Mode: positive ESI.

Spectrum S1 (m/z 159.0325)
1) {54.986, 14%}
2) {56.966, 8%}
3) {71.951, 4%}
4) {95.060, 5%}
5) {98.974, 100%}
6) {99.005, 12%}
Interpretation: Reads as inorganic or metal-containing ion. Confidence 0.80. tR 510 s.

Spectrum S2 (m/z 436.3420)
1) {88.110, 6%}
2) {127.145, 4%}
3) {149.023, 100%} <C8H5O3+>
4) {167.029, 13%}
5) {213.938, 8%}
6) {271.973, 8%}
7) {279.163, 10%}
8) {315.943, 8%}
9) {376.026, 6%}
10) {376.285, 4%} <C23H38NO3+>
11) {391.265, 14%}
12) {391.284, 50%} <C24H39O4+>
13) {419.314, 39%} <C26H43O4+>
14) {436.343, 96%} <precursor>
Interpretation: C26H46NO4+; most likely C26H42O4 as [M+NH4]+. No structure assigned. A better scan would help confirm this. Confidence 0.80. tR 517 s.

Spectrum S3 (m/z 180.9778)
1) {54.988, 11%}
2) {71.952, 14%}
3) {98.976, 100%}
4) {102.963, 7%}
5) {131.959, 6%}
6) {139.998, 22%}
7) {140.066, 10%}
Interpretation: Reads as inorganic or metal-containing ion. Confidence 0.80. tR 519 s.

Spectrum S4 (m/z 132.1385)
1) {58.067, 12%}
2) {86.097, 100%} <C5H12N+>
3) {114.126, 10%}
4) {115.136, 5%}
5) {132.138, 93%} <precursor>
Interpretation: C7H18NO+; most likely C7H17NO as [M+H]+. No structure assigned. Confidence 0.89. tR 521 s.

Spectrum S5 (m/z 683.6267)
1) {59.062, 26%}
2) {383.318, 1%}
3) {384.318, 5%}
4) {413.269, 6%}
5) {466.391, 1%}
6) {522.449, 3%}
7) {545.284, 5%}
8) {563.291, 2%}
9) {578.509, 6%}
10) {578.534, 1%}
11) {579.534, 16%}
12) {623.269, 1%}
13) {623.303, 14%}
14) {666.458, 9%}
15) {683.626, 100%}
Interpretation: Ion formula C41H83N2O5+; adduct and structure open. Another ion of the same compound would help confirm this. tR 532 s.

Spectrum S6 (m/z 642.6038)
1) {341.306, 37%} <C21H41O3+>
2) {607.566, 100%} <C39H75O4+>
3) {642.602, 16%} <precursor>
Interpretation: Tentative composition C39H80NO5+. tR 534 s.

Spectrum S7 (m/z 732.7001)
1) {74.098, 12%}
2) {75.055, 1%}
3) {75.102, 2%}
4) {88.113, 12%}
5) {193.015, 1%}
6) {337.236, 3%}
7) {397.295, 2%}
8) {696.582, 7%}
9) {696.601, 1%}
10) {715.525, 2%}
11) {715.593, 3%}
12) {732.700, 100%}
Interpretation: Small ions: 88.113 C5H14N+, 75.055 C2H7N2O+. tR 553 s.

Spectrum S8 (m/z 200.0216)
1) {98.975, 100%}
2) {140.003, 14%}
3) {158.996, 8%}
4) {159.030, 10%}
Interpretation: Likely calcium adduct ion: CaC6H10NO4+. Confidence 0.80. tR 572 s.

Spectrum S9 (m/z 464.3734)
1) {74.097, 98%} <C4H12N+>
2) {88.110, 12%}
3) {88.121, 7%}
4) {149.024, 15%} <C8H5O3+>
5) {171.138, 15%} <C10H19O2+>
6) {256.010, 5%}
7) {324.982, 4%}
8) {327.022, 8%}
9) {341.020, 20%}
10) {343.005, 6%}
11) {343.022, 17%}
12) {431.085, 17%}
13) {447.106, 11%}
14) {447.122, 26%}
15) {447.349, 8%} <C28H47O4+>
16) {464.372, 100%} <precursor>
Interpretation: Tentative composition C28H50NO4+. A better scan would help confirm this. Confidence 0.68. tR 581 s.

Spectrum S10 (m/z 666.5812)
1) {121.100, 2%} <C9H13+>
2) {135.082, 2%} <C9H11O+>
3) {135.117, 2%} <C10H15+>
4) {149.130, 2%}
5) {151.074, 3%} <C9H11O2+>
6) {153.088, 5%}
7) {155.068, 4%}
8) {159.118, 2%} <C12H15+>
9) {191.105, 4%} <C12H15O2+>
10) {191.175, 5%}
11) {201.125, 2%}
12) {205.124, 2%}
13) {205.192, 3%}
14) {217.111, 3%}
15) {219.140, 5%} <C14H19O2+>
16) {237.222, 6%} <C16H29O+>
17) {389.305, 6%} <C25H41O3+>
18) {429.332, 13%} <C28H45O3+>
19) {433.208, 2%}
20) {443.354, 4%} <C29H47O3+>
21) {567.458, 2%}
22) {605.286, 3%}
23) {607.566, 3%}
24) {631.534, 7%}
25) {649.303, 36%}
26) {649.554, 24%} <C44H73O3+>
27) {649.668, 3%}
28) {666.579, 100%} <precursor>
Interpretation: C44H76NO3+; most likely C44H72O3 as [M+NH4]+. No structure assigned. A better scan would help confirm this. Confidence 0.72. tR 588 s.

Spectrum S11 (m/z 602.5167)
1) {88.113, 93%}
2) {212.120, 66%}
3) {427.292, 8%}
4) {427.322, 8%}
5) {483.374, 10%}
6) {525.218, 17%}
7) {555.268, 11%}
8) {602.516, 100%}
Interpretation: Small ions: 88.113 C5H14N+. Candidate ion formulas, none certain: C38H68NO4+ 0.08. tR 601 s.

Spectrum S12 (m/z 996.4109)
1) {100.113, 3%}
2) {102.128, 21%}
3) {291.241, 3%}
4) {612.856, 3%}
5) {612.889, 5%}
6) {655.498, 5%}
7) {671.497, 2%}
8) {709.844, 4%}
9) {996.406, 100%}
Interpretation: Small ions: 102.128 C6H16N+, 100.113 C6H14N+. tR 628 s.

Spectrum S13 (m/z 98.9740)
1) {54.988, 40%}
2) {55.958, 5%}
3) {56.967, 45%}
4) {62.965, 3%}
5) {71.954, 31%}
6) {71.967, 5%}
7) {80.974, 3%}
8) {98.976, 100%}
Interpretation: Reads as inorganic or metal-containing ion. Confidence 0.80. tR 640 s.

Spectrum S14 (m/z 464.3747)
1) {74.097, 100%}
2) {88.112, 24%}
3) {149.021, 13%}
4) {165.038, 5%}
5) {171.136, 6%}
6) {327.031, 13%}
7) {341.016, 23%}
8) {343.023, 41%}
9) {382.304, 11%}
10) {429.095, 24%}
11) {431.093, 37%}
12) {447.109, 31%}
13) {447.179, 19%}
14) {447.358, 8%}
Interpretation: Tentative composition C28H50NO4+. A better scan would help confirm this. tR 641 s.

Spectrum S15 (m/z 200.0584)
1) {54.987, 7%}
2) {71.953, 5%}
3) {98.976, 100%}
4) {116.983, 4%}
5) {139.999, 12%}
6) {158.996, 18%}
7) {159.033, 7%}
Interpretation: Likely calcium adduct ion: CaC7H14NO3+. Confidence 0.58. tR 643 s.

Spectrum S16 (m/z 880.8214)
1) {579.534, 36%} <C37H71O4+>
2) {593.548, 70%} <C38H73O4+>
3) {607.565, 5%} <C39H75O4+>
4) {880.829, 100%} <precursor>
Interpretation: C55H110NO6+; most likely C55H106O6 as [M+NH4]+. No structure assigned. A better scan would help confirm this. Confidence 0.75. tR 658 s.

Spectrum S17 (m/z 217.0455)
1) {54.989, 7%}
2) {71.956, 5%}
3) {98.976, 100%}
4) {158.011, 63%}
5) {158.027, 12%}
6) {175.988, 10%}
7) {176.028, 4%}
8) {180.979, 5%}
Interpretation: Likely calcium adduct ion: CaC4H14N2O4Na+. Confidence 0.58. tR 680 s.

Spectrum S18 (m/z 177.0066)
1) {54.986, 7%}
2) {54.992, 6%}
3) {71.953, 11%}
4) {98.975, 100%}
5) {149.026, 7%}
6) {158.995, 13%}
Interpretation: Reads as metal adduct ion. Confidence 0.59. tR 696 s.

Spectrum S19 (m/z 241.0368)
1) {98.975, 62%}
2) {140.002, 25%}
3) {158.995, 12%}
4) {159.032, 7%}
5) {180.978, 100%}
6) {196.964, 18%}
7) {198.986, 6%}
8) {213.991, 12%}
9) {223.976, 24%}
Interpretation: Reads as metal adduct ion. Confidence 0.53. tR 967 s.

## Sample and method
Run type: standard
Method: positive mode
Material: lipid standards
Study: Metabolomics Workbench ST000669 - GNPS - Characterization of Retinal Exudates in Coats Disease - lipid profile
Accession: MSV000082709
